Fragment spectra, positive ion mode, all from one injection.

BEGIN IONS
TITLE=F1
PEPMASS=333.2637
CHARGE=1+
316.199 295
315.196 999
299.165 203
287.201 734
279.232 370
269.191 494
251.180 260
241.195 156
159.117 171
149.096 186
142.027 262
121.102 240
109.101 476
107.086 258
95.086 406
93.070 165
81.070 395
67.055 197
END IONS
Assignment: Ion C18H37O5+, likely [M+H]+ of C18H36O5; structure open. Observed at 239 s.

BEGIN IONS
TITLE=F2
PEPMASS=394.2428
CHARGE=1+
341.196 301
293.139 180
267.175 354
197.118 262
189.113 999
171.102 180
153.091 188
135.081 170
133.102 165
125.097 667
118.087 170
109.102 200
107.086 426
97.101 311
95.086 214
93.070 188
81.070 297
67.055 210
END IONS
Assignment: Fragments with one fitting formula: 171.102 C9H15O3+, 135.081 C9H11O+, 125.097 C8H13O+, 118.087 C5H12NO2+, 109.102 C8H13+, 107.086 C8H11+, 97.101 C7H13+, 95.086 C7H11+, 93.070 C7H9+, 81.070 C6H9+, 67.055 C5H7+. Tentative formulas, best first: C18H36NO8+ (score 0.25, explains 86%). Observed at 242 s.

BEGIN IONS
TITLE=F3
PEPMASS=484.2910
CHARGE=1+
329.208 212
318.215 223
317.212 999 C20H29O3+ (loss of C5H13NO5)
299.201 556
271.206 367 C19H27O+
255.160 211 C14H23O4+
253.195 793 C19H25+
211.149 321 C16H19+
159.117 238 C12H15+
149.097 641 C10H13O+
133.102 242
123.117 336 C9H15+
121.102 322
109.102 247 C8H13+
107.086 344 C8H11+
95.086 317 C7H11+
93.070 247 C7H9+
81.070 258 C6H9+
END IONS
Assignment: Best ion formula, uncertain: C25H42NO8+. Observed at 243 s.

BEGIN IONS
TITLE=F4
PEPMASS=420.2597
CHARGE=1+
295.145 999
215.128 281 C11H19O4+
180.103 238 C10H14NO2+
166.087 701 C9H12NO2+
151.112 350 C10H15O+
147.117 235 C11H15+
133.102 450
130.066 548 C9H8N+
125.097 271 C8H13O+
123.056 548
121.102 352
119.086 281 C9H11+
109.102 557 C8H13+
107.086 367 C8H11+
95.086 628 C7H11+
93.070 290 C7H9+
81.070 458 C6H9+
67.055 308 C5H7+
END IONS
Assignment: Best ion formula, uncertain: C20H38NO8+. Observed at 246 s.

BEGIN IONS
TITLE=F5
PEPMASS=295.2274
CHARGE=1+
277.217 637 C18H29O2+ (loss of H2O)
251.180 999
209.133 468
153.091 600 C9H13O2+ (loss of C9H18O)
151.112 342 C10H15O+ (loss of C8H16O2)
145.102 953 C11H13+ (loss of C7H18O3)
135.117 311 C10H15+ (loss of C8H16O3)
125.097 349 C8H13O+ (loss of C10H18O2)
121.102 448
119.086 349 C9H11+ (loss of C9H20O3)
109.102 466 C8H13+ (loss of C10H18O3)
107.086 613 C8H11+ (loss of C10H20O3)
99.081 368 C6H11O+ (loss of C12H20O2)
95.086 606 C7H11+
93.070 562 C7H9+
81.070 618 C6H9+
71.086 361 C5H11+
67.055 415 C5H7+
END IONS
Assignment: Composition C18H31O3+; not identified further. Observed at 247 s.

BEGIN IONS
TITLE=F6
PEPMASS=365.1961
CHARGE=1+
349.201 831
331.191 406
329.196 280
303.196 456 C19H27O3+ (loss of CH2O3)
301.180 203 C19H25O3+ (loss of CH2O2 + H2O)
285.185 606 C19H25O2+ (loss of CH4O4)
283.191 286 C16H27O4+ (loss of C4H2O2)
267.175 195 C19H23O+ (loss of CH6O5)
189.113 999 C9H17O4+ (loss of C11H12O2)
171.102 207 C9H15O3+ (loss of C11H14O3)
167.107 273 C10H15O2+ (loss of C10H14O4)
149.097 204 C10H13O+
125.097 671 C8H13O+
107.086 438 C8H11+
97.101 385 C7H13+
95.086 451 C7H11+
81.070 248 C6H9+
72.081 388
END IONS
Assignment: Ion C20H29O6+, likely [M+H]+ of C20H28O6; structure open. Observed at 248 s.

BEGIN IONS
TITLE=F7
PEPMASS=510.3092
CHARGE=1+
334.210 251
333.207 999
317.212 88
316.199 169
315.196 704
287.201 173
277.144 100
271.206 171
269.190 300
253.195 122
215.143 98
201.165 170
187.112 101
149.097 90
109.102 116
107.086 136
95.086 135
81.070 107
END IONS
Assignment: Fragments with one fitting formula: 149.097 C10H13O+, 109.102 C8H13+, 107.086 C8H11+, 95.086 C7H11+, 81.070 C6H9+. Observed at 253 s.

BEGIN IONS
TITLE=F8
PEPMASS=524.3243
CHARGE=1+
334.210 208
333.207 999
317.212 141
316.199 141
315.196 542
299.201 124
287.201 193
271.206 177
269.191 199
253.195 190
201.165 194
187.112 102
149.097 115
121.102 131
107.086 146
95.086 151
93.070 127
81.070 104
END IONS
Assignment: Fragments with one fitting formula: 149.097 C10H13O+, 107.086 C8H11+, 95.086 C7H11+, 93.070 C7H9+, 81.070 C6H9+. Tentative formulas, best first: C28H46NO8+ (score 0.13, explains 90%). Observed at 265 s.

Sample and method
Source: Mus musculus
Acquired on: Q-Exactive
Material: feces
Title: assorted dataset
